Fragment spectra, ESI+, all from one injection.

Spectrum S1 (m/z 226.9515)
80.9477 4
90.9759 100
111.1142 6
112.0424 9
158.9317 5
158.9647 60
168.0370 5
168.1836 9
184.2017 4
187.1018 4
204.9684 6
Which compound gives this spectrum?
Reads as inorganic or metal-containing ion. Observed at 9.9 min.

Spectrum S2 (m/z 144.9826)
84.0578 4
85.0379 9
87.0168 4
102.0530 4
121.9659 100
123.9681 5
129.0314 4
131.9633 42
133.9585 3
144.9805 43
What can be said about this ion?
Reads as inorganic or metal-containing ion. Observed at 9.9 min.

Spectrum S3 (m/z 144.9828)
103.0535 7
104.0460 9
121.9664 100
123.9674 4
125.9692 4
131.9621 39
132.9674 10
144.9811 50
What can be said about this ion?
Reads as inorganic or metal-containing ion. Observed at 9.9 min.

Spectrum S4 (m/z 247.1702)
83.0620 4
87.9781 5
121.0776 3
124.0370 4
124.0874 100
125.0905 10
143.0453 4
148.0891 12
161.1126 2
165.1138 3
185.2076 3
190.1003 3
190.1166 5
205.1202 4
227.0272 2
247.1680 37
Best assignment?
Tentative composition C16H23O2+. This scan alone may not settle the call. Observed at 9.9 min.

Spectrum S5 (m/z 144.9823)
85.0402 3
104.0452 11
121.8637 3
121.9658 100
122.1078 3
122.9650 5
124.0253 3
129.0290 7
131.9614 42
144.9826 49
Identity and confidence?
Tentative composition C5H2N2NaS+. This scan alone may not settle the call. Some main peaks are unassigned, so the spectrum may be mixed. Observed at 9.9 min.

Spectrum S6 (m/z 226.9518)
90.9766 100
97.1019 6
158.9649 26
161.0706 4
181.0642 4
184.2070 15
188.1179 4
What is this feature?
Likely salt cluster ion: C3H3O6Na4+. Observed at 9.9 min.

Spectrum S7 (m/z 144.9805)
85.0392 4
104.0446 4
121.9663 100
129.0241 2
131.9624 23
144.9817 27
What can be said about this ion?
Tentative composition C2H7ClO3P+. This scan alone may not settle the call. Some main peaks are unassigned, so the spectrum may be mixed. Observed at 9.9 min.

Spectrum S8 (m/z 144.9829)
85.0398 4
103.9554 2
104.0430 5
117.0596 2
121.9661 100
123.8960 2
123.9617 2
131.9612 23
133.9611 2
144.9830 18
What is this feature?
Reads as inorganic or metal-containing ion. Observed at 9.9 min.

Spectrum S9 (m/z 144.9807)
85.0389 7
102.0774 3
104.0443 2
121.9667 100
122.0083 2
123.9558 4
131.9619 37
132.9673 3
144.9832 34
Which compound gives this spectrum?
Reads as inorganic or metal-containing ion. Observed at 9.9 min.

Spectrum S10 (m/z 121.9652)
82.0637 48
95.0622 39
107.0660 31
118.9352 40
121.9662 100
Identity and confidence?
Reads as inorganic or metal-containing ion. This scan alone may not settle the call. Observed at 10.0 min.

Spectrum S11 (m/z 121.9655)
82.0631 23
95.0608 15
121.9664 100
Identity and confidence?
Reads as inorganic or metal-containing ion. This scan alone may not settle the call. Observed at 10.0 min.

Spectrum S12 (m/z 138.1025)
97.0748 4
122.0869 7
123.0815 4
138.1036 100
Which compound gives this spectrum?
Tentative composition C7H12N3+. Observed at 10.0 min.

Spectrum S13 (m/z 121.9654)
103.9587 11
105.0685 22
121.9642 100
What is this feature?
Reads as inorganic or metal-containing ion. This scan alone may not settle the call. Observed at 10.0 min.

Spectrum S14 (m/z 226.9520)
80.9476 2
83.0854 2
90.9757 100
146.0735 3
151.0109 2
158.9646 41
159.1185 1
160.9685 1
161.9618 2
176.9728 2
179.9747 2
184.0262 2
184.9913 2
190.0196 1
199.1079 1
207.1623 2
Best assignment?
Likely salt cluster ion: C3HO4F3Na3+. Observed at 10.1 min.

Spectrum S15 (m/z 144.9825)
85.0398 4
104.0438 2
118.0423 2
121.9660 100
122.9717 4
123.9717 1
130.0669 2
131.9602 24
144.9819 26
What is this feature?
Reads as inorganic or metal-containing ion. Observed at 10.1 min.

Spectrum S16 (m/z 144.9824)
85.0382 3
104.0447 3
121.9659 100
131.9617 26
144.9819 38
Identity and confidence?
Tentative composition C5H2N2NaS+. This scan alone may not settle the call. Some main peaks are unassigned, so the spectrum may be mixed. Observed at 10.1 min.

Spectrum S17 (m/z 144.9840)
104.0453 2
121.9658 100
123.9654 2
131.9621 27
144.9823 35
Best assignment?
Tentative composition C5H2N2NaS+. This scan alone may not settle the call. Some main peaks are unassigned, so the spectrum may be mixed. Observed at 10.2 min.

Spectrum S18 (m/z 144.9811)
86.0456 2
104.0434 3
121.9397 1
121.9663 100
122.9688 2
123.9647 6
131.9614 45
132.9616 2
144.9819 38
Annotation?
Reads as inorganic or metal-containing ion. Observed at 10.2 min.

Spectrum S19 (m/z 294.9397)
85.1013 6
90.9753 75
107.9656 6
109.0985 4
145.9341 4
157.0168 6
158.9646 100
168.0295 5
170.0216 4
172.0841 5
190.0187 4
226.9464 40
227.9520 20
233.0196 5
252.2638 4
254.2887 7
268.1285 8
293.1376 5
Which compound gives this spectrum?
Reads as inorganic or metal-containing ion. Observed at 10.3 min.

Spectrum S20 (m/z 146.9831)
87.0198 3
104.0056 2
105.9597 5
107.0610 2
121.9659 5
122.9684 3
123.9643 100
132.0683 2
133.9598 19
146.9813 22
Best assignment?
Reads as inorganic or metal-containing ion. Observed at 10.3 min.

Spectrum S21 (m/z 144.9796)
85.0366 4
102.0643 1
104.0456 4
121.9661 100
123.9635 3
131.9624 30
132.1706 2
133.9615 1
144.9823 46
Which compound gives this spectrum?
Reads as inorganic or metal-containing ion. Observed at 10.3 min.

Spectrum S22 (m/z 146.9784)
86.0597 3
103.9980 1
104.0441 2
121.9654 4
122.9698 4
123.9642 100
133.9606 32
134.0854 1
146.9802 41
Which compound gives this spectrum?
Reads as inorganic or metal-containing ion. Observed at 10.4 min.

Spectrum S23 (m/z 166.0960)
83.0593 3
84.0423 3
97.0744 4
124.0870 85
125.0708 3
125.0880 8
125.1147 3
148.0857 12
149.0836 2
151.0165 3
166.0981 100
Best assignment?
Ion C8H12N3O+, likely [M+H]+ of C8H11N3O; structure open. Observed at 10.4 min.
Peak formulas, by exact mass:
- 166.0981 C8H12N3O+ precursor
- 148.0857 C8H10N3+ loss of H2O
- 124.0870 C6H10N3+ loss of C2H2O
Possible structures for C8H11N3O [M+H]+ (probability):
- CC(=O)Nc1ccc(C)c(N)n1 (in silico), p=0.08
- CC(=O)Nc1cc(C)cc(N)n1 (in silico), p=0.04
- CC(=O)Nc1nc(N)ccc1C (in silico), p=0.03
- not listed, p=0.85

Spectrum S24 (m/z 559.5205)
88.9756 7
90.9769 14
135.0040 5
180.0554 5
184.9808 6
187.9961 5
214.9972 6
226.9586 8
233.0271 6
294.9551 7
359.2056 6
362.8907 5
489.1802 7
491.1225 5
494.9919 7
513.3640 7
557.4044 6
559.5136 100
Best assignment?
Tentative composition C34H68N2NaO2+. Another ion of the same compound would help confirm this. Observed at 10.4 min.

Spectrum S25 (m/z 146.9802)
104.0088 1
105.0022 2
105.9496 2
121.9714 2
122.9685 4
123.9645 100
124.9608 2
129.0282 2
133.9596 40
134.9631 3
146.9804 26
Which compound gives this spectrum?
Reads as inorganic or metal-containing ion. Observed at 10.4 min.

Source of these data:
Species: Homo sapiens
Instrument: maXis impact HD
Preparation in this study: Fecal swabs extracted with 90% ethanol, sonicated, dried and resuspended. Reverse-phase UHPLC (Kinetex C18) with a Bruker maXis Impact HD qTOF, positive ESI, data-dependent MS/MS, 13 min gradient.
Material: stool (fecal swab)
Extract: 90% ethanol-water
Method: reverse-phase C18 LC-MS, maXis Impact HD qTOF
Dataset: American Gut Phase 1 - Metabolomics
